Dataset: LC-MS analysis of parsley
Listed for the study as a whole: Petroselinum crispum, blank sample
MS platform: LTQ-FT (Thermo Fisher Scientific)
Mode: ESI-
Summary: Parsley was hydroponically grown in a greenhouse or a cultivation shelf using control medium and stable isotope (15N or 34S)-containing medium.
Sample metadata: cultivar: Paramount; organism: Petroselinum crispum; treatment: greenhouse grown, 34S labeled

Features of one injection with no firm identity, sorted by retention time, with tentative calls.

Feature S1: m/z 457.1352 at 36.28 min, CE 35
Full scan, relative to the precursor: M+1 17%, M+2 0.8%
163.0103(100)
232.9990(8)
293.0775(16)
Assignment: The ion is C20H25O12-. A better scan would help confirm this.

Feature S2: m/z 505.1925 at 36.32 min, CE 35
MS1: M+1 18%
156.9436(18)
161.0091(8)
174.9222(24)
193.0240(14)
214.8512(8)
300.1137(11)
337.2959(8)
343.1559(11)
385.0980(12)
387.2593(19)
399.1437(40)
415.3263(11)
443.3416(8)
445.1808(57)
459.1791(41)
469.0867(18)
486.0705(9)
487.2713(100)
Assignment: Best ion formula, uncertain: C22H33O13-. Some main peaks are unassigned, so the spectrum may be mixed.

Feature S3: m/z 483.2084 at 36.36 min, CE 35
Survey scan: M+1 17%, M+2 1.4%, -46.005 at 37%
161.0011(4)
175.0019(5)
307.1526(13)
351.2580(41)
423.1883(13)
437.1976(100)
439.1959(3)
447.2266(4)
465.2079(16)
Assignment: Best ion formula, uncertain: C20H35O13-.

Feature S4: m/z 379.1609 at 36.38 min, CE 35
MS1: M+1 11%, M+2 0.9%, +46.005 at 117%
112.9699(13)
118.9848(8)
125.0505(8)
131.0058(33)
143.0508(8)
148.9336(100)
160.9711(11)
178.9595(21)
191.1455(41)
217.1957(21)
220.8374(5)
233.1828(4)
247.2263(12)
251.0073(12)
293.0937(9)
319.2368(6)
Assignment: The ion is C16H27O10-. A better scan would help confirm this. Some main peaks are unassigned, so the spectrum may be mixed.

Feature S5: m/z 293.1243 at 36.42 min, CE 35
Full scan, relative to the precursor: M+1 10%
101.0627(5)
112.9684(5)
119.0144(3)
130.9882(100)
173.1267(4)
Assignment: The ion is C12H21O8-. A better scan would help confirm this. Some main peaks are unassigned, so the spectrum may be mixed.

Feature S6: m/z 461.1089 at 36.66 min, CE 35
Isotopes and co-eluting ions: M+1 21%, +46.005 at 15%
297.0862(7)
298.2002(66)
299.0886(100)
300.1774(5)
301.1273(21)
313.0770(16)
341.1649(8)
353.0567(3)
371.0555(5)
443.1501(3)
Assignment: Best ion formula, uncertain: C22H21O11-. Some main peaks are unassigned, so the spectrum may be mixed.

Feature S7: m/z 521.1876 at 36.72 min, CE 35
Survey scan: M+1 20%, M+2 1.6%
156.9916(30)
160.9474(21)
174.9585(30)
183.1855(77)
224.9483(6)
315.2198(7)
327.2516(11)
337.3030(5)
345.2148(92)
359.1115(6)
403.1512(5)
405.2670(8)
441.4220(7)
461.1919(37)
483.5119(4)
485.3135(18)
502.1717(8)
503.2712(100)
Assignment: The ion is C22H33O14-. A better scan would help confirm this. Some main peaks are unassigned, so the spectrum may be mixed.

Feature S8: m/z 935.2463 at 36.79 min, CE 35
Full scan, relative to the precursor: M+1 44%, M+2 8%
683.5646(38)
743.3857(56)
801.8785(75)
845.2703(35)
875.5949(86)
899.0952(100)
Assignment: Best ion formula, uncertain: C42H47O24-. A better scan would help confirm this. Some main peaks are unassigned, so the spectrum may be mixed.

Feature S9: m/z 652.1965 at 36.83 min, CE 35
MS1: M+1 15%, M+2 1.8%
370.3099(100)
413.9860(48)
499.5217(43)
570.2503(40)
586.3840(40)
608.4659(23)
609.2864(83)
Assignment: Best ion formula, uncertain: C30H35O16-. What was isolated is the M+1 isotope of that ion.

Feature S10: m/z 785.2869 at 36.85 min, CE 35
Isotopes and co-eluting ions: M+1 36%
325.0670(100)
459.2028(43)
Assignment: Best ion formula, uncertain: C36H49O19-. Confidence 0.64.
Peak assignments: 459.2028: C25H31O8-

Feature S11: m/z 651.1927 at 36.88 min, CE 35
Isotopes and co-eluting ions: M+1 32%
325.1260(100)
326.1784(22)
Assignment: Best ion formula, uncertain: C30H35O16-. A better scan would help confirm this.

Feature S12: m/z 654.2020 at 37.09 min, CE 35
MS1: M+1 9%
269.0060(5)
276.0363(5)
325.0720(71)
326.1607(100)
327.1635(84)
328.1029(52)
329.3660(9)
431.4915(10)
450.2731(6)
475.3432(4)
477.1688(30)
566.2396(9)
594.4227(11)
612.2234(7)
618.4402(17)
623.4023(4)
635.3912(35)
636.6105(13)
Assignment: Candidate ion formulas, none certain: C29H36NO16-, score 0.22.

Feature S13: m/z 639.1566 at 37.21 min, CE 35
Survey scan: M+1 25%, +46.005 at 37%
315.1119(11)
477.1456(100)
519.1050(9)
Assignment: The ion is C28H31O17-. A better scan would help confirm this.

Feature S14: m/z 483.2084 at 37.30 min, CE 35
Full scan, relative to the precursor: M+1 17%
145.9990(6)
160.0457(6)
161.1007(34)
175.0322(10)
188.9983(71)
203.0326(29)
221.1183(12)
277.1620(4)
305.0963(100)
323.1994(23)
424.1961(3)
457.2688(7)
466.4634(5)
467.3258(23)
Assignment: The ion is C20H35O13-. A better scan would help confirm this. Some main peaks are unassigned, so the spectrum may be mixed.

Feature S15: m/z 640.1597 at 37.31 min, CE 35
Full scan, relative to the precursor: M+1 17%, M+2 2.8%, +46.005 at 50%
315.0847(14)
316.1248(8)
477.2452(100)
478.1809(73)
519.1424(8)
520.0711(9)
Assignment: The ion is C28H31O17-. What was isolated is the M+1 isotope of that ion.

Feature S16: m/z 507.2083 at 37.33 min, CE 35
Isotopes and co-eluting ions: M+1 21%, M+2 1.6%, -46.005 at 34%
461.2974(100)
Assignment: The ion is C22H35O13-. A better scan would help confirm this. Some main peaks are unassigned, so the spectrum may be mixed.

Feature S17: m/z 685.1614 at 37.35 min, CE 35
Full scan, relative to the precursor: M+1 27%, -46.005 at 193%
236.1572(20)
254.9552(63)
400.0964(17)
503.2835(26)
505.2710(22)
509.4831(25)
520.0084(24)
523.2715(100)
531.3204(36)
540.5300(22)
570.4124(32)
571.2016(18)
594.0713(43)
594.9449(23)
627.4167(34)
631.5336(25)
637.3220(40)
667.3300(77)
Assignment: Best ion formula, uncertain: C29H33O19-. Some main peaks are unassigned, so the spectrum may be mixed.

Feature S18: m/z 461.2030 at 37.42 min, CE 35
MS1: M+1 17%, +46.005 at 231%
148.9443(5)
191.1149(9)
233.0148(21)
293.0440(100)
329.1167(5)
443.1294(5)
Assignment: Best ion formula, uncertain: C21H33O11-. A better scan would help confirm this. Some main peaks are unassigned, so the spectrum may be mixed.

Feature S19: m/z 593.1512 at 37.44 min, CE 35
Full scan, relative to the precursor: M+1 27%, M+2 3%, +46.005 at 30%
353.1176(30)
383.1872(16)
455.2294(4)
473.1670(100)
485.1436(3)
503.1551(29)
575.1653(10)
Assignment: Best ion formula, uncertain: C27H29O15-.

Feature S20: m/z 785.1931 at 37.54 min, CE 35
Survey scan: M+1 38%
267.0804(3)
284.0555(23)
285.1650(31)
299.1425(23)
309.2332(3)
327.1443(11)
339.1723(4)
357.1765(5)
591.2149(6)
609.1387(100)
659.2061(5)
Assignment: [M-H]- of C37H38O19; a weak lead is COc1cc(C=CC(=O)OCC2OC(OC3C(Oc4c(-c5ccc(O)c(O)c5)oc5cc(O)cc(O)c5c4=O)OC(C)C(O)C3O)C(O)C(O)C2O)ccc1O or something close to it. Confidence 0.57.
Peak assignments: 285.1650: C22H21-; 327.1443: C16H23O7-; 609.1387: C34H25O11-

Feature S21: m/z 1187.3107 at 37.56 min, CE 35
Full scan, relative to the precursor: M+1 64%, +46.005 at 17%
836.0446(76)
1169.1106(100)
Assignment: Best ion formula, uncertain: C54H59O30-. Another ion of the same compound would help confirm this. Some main peaks are unassigned, so the spectrum may be mixed.

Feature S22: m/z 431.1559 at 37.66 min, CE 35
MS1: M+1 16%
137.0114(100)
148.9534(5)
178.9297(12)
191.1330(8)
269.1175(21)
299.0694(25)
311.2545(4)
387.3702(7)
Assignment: Best ion formula, uncertain: C19H27O11-. A better scan would help confirm this. Some main peaks are unassigned, so the spectrum may be mixed.

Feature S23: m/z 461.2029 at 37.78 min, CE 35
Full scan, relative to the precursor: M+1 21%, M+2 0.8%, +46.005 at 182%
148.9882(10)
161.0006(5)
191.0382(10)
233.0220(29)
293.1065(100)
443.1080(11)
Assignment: The ion is C21H33O11-. A better scan would help confirm this.

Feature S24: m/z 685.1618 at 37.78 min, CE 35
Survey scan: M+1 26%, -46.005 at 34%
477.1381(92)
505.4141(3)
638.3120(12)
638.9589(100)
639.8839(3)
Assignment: Best ion formula, uncertain: C29H33O19-. Some main peaks are unassigned, so the spectrum may be mixed.

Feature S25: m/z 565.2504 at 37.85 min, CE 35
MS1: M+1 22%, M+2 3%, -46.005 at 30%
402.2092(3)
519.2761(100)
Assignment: Best ion formula, uncertain: C25H41O14-. A better scan would help confirm this. Some main peaks are unassigned, so the spectrum may be mixed.
